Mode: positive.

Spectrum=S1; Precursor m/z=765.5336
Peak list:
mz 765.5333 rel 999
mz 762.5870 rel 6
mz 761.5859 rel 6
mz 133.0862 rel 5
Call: Ion formula C38H78NaO13+; adduct and structure open. This ion alone may not settle the call. Elutes at 419 s.

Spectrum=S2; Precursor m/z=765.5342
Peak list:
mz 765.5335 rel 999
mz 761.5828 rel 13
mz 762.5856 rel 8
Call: Best ion formula, uncertain: C38H78NaO13+. This ion alone may not settle the call. Elutes at 420 s.

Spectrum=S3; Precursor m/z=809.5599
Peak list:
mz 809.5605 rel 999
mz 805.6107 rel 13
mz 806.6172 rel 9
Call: Best ion formula, uncertain: C40H82NaO14+. This ion alone may not settle the call. Elutes at 421 s.

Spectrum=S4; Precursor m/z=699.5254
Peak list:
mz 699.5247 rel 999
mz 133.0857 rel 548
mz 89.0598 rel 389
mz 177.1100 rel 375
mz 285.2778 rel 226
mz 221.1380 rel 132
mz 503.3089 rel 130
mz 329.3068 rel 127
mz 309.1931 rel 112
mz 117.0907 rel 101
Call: Likely formula C36H74O12 ([M+H]+, ion C36H75O12+). This scan alone may not settle the call. Confidence 0.70. Elutes at 421 s.
Ranked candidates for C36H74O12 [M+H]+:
CCCCCCCCCCCCCCOCCOCCOCCOCCOCCOCCOCCOCCOCCOCCOCCO, p=0.10
CCCCCCCCCCCCOCCCCOCCOCCOCCOCCOCCOCCOCCOCCOCCOCCO, p=0.03
not listed, p=0.87

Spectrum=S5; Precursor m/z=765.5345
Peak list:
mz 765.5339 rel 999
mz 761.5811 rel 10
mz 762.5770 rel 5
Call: Best ion formula, uncertain: C38H78NaO13+. This ion alone may not settle the call. Elutes at 422 s.

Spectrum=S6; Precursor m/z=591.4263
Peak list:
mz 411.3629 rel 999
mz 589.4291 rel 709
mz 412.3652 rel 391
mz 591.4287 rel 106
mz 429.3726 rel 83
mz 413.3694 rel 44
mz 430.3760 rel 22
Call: Fragments: 429.3726 C29H49O2+, 411.3629 C29H47O+. Likely formula C35H58O7 ([M+H]+, ion C35H59O7+). Elutes at 423 s.

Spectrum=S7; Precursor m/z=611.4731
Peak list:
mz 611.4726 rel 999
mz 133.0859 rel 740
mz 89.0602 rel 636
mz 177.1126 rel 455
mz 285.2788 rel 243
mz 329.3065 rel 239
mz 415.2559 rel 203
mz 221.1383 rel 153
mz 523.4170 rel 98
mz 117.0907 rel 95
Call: Assigned ions: 329.3065 C20H41O3+, 285.2788 C18H37O2+, 221.1383 C10H21O5+, 177.1126 C8H17O4+, 133.0859 C6H13O3+, 89.0602 C4H9O2+. Likely CCCCCCCCCCCCCCOCCOCCOCCOCCOCCOCCOCCOCCOCCO or a close isomer (C32H66O10, [M+H]+). Likely class: Organooxygen compounds. Confidence 0.72. Elutes at 424 s.
Ranked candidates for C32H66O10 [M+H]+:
CCCCCCCCCCCCCCOCCOCCOCCOCCOCCOCCOCCOCCOCCO, p=0.72
not listed, p=0.28

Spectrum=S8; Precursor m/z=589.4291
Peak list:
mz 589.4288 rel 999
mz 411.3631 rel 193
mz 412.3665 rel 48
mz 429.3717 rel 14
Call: Best ion formula, uncertain: C30H62NaO9+. This ion alone may not settle the call. Elutes at 424 s.

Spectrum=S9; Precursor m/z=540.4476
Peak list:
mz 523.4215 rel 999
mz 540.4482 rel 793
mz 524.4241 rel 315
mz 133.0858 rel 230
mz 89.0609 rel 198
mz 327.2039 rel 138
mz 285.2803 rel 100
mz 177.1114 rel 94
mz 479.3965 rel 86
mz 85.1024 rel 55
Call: Best ion formula, uncertain: C28H62NO8+. This scan alone may not settle the call. Confidence 0.73. Elutes at 426 s.
Ranked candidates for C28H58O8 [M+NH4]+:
CCCCCCCCCCCCCCOCCOCCOCCOCCOCCOCCOCCO, p=0.24
not listed, p=0.76

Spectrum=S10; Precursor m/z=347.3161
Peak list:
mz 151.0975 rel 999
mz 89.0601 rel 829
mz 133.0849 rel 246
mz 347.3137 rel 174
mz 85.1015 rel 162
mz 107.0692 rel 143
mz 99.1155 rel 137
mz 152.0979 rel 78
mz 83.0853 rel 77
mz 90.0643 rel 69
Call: Ion formula C20H43O4+; adduct and structure open. This scan alone may not settle the call. Elutes at 431 s.

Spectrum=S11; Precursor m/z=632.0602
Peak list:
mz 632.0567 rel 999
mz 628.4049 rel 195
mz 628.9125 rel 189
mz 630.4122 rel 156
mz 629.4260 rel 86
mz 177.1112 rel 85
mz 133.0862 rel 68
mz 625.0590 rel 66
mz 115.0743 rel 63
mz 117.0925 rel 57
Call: Fragments with one fitting formula: 133.0862 C6H13O3+. Commonly read as 133.0862 (polyethylene glycol unit), though other structures fit. Elutes at 433 s.

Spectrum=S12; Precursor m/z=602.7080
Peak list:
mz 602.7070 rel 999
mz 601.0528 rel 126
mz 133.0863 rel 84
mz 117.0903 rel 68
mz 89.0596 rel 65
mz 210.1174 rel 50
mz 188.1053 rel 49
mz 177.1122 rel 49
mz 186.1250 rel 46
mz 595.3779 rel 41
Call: Fragments with one fitting formula: 133.0863 C6H13O3+, 89.0596 C4H9O2+. Commonly read as 133.0863 (polyethylene glycol unit), 89.0596 (polyethylene glycol unit), though other structures fit. Elutes at 434 s.

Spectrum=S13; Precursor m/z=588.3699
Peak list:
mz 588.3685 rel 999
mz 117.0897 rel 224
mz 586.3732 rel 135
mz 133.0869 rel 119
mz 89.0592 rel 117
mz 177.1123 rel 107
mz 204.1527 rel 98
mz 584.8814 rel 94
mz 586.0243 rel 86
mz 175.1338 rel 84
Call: Fragments with one fitting formula: 89.0592 C4H9O2+. Commonly read as 89.0592 (polyethylene glycol unit), though other structures fit. Elutes at 434 s.

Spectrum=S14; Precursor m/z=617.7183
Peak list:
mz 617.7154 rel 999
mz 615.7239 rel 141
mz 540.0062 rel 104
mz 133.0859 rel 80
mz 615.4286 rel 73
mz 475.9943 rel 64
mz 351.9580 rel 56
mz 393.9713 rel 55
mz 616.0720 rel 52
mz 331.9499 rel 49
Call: Reads as inorganic or metal-containing ion. This scan alone may not settle the call. Confidence 0.78. Elutes at 434 s.

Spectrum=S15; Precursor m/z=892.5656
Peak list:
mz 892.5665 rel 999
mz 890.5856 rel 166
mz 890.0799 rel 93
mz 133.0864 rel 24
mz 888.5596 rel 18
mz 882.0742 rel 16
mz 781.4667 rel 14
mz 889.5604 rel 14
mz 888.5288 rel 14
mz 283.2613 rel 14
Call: Fragments with one fitting formula: 133.0864 C6H13O3+. Elutes at 434 s.

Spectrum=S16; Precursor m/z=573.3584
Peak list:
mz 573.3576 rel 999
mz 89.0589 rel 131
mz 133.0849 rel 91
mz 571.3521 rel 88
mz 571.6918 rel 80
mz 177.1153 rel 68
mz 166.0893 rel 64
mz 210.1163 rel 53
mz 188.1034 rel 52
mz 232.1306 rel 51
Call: No confident match or formula. Elutes at 436 s.

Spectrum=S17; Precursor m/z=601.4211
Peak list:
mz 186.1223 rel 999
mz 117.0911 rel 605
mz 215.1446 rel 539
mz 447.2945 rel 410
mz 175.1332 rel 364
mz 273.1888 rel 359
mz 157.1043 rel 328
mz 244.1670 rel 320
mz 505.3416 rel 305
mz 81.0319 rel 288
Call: Fragments with one fitting formula: 117.0911 C6H13O2+. Elutes at 436 s.

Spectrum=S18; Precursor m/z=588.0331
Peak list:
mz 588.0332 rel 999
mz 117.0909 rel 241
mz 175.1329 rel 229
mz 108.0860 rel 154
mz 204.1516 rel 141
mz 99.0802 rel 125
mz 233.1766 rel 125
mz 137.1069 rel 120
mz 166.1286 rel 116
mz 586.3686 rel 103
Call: Fragments with one fitting formula: 137.1069 C8H13N2+, 117.0909 C6H13O2+, 99.0802 C6H11O+. Elutes at 436 s.

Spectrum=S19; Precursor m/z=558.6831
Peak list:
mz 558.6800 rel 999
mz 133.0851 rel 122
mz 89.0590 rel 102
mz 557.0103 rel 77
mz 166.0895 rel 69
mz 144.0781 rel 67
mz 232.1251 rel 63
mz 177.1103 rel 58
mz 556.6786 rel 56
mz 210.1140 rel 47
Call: Fragments with one fitting formula: 89.0590 C4H9O2+. Commonly read as 89.0590 (polyethylene glycol unit), though other structures fit. Elutes at 437 s.

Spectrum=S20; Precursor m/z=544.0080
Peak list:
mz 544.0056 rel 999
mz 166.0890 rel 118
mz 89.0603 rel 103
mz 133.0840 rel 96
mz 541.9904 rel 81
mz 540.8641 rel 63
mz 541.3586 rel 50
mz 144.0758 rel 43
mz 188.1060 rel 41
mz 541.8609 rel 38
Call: Fragments with one fitting formula: 89.0603 C4H9O2+. Commonly read as 89.0603 (polyethylene glycol unit), though other structures fit. Elutes at 438 s.

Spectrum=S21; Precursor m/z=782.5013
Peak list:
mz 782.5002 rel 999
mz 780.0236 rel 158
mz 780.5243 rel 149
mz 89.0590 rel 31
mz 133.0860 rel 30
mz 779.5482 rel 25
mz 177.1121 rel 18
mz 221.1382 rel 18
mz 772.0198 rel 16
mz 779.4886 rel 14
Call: Fragments with one fitting formula: 133.0860 C6H13O3+, 89.0590 C4H9O2+. Commonly read as 133.0860 (polyethylene glycol unit), 89.0590 (polyethylene glycol unit), though other structures fit. Elutes at 438 s.

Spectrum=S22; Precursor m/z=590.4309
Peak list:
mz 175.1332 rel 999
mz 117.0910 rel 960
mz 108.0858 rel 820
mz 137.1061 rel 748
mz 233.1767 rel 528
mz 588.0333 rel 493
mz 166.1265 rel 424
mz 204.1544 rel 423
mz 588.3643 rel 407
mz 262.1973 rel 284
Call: Fragments with one fitting formula: 117.0910 C6H13O2+. Elutes at 439 s.

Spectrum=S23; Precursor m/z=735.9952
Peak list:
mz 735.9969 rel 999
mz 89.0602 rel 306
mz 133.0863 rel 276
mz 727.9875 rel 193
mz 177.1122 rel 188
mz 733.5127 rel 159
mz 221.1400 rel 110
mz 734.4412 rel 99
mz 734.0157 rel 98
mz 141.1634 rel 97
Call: Fragments with one fitting formula: 141.1634 C10H21+, 133.0863 C6H13O3+, 89.0602 C4H9O2+. Commonly read as 133.0863 (polyethylene glycol unit), 89.0602 (polyethylene glycol unit), though other structures fit. Elutes at 440 s.

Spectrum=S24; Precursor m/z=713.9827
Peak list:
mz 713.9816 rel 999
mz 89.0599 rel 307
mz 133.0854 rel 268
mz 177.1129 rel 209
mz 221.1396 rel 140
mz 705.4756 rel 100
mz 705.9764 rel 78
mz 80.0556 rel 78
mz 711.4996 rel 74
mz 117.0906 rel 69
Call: Fragments with one fitting formula: 89.0599 C4H9O2+. Commonly read as 89.0599 (polyethylene glycol unit), though other structures fit. Elutes at 441 s.

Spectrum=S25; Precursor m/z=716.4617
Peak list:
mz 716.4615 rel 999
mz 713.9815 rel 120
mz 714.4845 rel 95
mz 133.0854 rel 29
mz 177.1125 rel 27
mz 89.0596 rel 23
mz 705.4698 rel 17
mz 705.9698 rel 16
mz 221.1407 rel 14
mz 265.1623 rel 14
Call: Best ion formula, uncertain: C34H70NO12S+. This scan alone may not settle the call. Elutes at 442 s.

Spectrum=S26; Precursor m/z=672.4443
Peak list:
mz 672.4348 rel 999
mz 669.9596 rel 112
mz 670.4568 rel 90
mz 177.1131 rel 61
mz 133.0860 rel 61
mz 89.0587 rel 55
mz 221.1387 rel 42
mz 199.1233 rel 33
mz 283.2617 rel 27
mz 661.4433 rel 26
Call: Fragments with one fitting formula: 133.0860 C6H13O3+. Commonly read as 133.0860 (polyethylene glycol unit), though other structures fit. Elutes at 442 s.

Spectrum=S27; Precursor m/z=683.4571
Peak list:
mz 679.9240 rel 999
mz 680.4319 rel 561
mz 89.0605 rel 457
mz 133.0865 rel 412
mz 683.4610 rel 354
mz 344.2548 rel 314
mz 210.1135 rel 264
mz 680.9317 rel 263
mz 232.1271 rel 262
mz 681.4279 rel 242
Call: Fragments with one fitting formula: 133.0865 C6H13O3+. Commonly read as 133.0865 (polyethylene glycol unit), though other structures fit. Elutes at 442 s.

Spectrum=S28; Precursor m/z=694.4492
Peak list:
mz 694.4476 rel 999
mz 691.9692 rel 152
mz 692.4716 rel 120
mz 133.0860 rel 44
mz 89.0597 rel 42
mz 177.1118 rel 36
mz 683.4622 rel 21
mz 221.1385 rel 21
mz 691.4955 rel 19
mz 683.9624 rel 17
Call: Fragments with one fitting formula: 133.0860 C6H13O3+, 89.0597 C4H9O2+. Commonly read as 133.0860 (polyethylene glycol unit), 89.0597 (polyethylene glycol unit), though other structures fit. Elutes at 442 s.

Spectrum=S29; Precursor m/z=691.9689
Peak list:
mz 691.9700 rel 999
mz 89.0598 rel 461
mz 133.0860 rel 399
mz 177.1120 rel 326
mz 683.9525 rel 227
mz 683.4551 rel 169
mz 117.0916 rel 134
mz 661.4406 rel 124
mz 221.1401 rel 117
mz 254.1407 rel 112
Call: Fragments with one fitting formula: 133.0860 C6H13O3+, 117.0916 C6H13O2+, 89.0598 C4H9O2+. Commonly read as 133.0860 (polyethylene glycol unit), 89.0598 (polyethylene glycol unit), though other structures fit. Elutes at 443 s.

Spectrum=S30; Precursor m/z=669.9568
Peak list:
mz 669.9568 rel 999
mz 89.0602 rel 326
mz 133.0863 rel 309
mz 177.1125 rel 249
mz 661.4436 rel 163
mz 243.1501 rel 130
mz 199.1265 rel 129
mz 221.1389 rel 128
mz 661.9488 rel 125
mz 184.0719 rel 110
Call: Fragments with one fitting formula: 133.0863 C6H13O3+, 89.0602 C4H9O2+. Commonly read as 133.0863 (polyethylene glycol unit), 89.0602 (polyethylene glycol unit), though other structures fit. Elutes at 444 s.
